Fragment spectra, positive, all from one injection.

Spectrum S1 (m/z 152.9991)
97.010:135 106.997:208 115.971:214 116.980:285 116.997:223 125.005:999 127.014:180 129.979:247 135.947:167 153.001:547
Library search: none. Formula candidates: C7H5O2S+, score 0.16. Neutral losses: CO to 125.005. Retention 79 s.

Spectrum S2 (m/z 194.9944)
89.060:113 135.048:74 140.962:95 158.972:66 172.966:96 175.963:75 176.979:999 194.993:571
Likely inorganic or metal-containing ion. (p = 0.80). Retention 129 s.

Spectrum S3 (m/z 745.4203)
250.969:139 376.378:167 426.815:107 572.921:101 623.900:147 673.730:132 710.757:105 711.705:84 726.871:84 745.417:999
Ion formula probably C32H66NaO17+. Another ion of the same compound would help confirm this. Retention 190 s.

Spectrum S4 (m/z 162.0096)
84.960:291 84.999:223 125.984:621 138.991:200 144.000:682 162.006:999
Likely metal adduct ion. (p = 0.53). Retention 192 s.

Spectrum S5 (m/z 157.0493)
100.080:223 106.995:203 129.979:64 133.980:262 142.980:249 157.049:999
Ion formula probably C7H9O4+. Another ion of the same compound would help confirm this. Retention 177 s.

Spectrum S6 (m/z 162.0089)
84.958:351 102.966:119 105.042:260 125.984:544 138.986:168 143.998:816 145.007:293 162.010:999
Likely inorganic or metal-containing ion. (p = 0.80). Retention 155 s.

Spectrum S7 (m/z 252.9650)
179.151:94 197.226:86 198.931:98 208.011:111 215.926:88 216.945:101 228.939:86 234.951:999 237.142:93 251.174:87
Likely inorganic or metal-containing ion. This scan alone may not settle the call. (p = 0.62). Retention 226 s.

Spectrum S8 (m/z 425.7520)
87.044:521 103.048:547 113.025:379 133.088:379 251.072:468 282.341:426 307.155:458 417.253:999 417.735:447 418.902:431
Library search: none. Formula: undetermined. Retention 197 s.

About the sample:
Acquired on: maXis
Run type: blank
Method: C18 reverse phase, ESI positive, maXis
Project: Shiseido skin samples
Accession: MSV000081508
